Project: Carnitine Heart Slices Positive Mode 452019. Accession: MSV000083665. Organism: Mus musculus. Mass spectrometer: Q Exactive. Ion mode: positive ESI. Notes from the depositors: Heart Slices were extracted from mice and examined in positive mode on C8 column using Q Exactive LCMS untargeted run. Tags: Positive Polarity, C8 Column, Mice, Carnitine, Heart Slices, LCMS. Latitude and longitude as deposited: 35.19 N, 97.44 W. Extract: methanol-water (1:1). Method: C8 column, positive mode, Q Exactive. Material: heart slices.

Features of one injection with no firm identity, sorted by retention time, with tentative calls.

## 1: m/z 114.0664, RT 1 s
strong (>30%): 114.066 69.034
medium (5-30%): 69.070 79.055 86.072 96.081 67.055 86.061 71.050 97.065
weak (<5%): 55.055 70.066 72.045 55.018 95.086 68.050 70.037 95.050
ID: Likely formula C4H7N3O ([M+H]+, ion C4H8N3O+).

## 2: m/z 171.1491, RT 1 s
strong (>30%): 171.149 [precursor] 72.045 [C3H6NO+] 89.071 [C3H9N2O+] 93.058 [C6H7N+•] 92.050 [C6H6N+] 55.055 [C4H7+] 83.086 [C6H11+]
medium (5-30%): 69.071 [C5H9+] 95.086 [C7H11+] 81.070 [C6H9+] 67.055 [C5H7+] 93.070 [C7H9+] 57.071 [C4H9+] 97.102 [C7H13+] 97.065 [C6H9O+] 71.050 [C4H7O+] 107.086 [C8H11+] 57.034 [C3H5O+]
ID: Likely formula C9H18N2O ([M+H]+, ion C9H19N2O+). Confidence 0.81.
Candidates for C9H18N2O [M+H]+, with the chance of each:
  3-Cyclohexyl-1,1-dimethylurea, CN(C)C(=O)NC1CCCCC1 (0.16)
  not listed (0.84)

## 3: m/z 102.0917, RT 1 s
strong (>30%): 87.068 102.092 [precursor] 55.055 [C4H7+]
medium (5-30%): 60.056 59.061 72.045 [C3H6NO+] 83.050 59.050 [C3H7O+] 60.045 [C2H6NO+] 57.071 [C4H9+] 85.029 58.066 [C3H8N+]
weak (<5%): 57.045 100.076 88.072 57.034 [C3H5O+] 75.045 55.018
ID: Ion formula probably C5H12NO+. Confidence 0.80.

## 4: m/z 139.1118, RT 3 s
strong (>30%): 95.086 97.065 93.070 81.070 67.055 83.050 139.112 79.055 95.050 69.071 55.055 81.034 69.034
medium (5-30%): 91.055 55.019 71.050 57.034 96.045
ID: Neutral losses: C3H6 to 97.065, C2H6O to 93.070, C4H8 to 83.050, C5H8 to 71.050. Low-mass fragments fit 97.065 C6H9O+, 95.086 C7H11+, 95.050 C6H7O+, 93.070 C7H9+, 83.050 C5H7O+, 81.070 C6H9+, 81.034 C5H5O+, 79.055 C6H7+, 71.050 C4H7O+, 69.071 C5H9+, 69.034 C4H5O+, 67.055 C5H7+, 57.034 C3H5O+, 55.055 C4H7+, 55.019 C3H3O+. No confident formula. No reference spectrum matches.

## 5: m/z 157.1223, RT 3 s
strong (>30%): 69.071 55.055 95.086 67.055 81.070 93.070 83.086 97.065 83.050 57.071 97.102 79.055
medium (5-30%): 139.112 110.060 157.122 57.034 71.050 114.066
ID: Neutral losses: H2O to 139.112, C2H4O2 to 97.102. Low-mass fragments fit 114.066 C4H8N3O+, 97.102 C7H13+, 97.065 C6H9O+, 95.086 C7H11+, 83.086 C6H11+, 83.050 C5H7O+, 81.070 C6H9+, 71.050 C4H7O+, 69.071 C5H9+, 67.055 C5H7+, 57.071 C4H9+, 57.034 C3H5O+, 55.055 C4H7+. No confident formula. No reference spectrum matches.

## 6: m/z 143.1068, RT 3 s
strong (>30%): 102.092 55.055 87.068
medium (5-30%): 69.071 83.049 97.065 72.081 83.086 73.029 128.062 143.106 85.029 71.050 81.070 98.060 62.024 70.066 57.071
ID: Likely formula C8H14O2 ([M+H]+, ion C8H15O2+). Some main peaks are unassigned, so the spectrum may be mixed.

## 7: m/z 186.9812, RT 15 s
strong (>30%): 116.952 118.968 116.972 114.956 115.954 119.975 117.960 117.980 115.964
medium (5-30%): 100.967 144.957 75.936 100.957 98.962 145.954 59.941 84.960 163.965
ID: Reads as inorganic or metal-containing ion. Confidence 0.80.

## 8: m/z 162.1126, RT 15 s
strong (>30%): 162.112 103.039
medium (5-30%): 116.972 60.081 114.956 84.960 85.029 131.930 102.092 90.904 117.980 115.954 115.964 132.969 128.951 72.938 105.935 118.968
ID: The ion is C7H16NO3+.

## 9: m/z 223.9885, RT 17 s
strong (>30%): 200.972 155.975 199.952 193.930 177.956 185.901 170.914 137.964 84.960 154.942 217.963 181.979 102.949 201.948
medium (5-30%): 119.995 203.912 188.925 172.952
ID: Reads as inorganic or metal-containing ion. Confidence 0.80.

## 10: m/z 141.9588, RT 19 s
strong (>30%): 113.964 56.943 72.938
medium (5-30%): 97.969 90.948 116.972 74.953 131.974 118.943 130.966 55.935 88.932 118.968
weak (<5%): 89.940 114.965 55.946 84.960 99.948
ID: Reads as inorganic or metal-containing ion. Confidence 0.80.

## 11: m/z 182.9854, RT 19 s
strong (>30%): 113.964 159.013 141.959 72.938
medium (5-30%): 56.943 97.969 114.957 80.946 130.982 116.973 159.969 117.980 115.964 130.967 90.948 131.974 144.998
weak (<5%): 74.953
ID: Reads as inorganic or metal-containing ion. Confidence 0.80.

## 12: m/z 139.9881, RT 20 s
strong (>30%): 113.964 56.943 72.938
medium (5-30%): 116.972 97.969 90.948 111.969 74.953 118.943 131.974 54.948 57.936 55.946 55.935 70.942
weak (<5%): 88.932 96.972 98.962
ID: Reads as inorganic or metal-containing ion. Confidence 0.80.

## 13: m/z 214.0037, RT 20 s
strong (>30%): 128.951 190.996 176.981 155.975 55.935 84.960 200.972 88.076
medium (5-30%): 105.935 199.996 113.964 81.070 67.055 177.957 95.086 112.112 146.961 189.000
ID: No confident formula. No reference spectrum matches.

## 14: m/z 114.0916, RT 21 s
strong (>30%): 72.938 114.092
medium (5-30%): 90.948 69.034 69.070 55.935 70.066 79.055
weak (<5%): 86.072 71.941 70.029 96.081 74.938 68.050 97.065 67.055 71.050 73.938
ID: Ion formula probably C6H12NO+. Some main peaks are unassigned, so the spectrum may be mixed.

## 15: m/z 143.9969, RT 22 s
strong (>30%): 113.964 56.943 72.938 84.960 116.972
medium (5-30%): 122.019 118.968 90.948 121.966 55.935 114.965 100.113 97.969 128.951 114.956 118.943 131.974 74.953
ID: Reads as inorganic or metal-containing ion. Confidence 0.80.
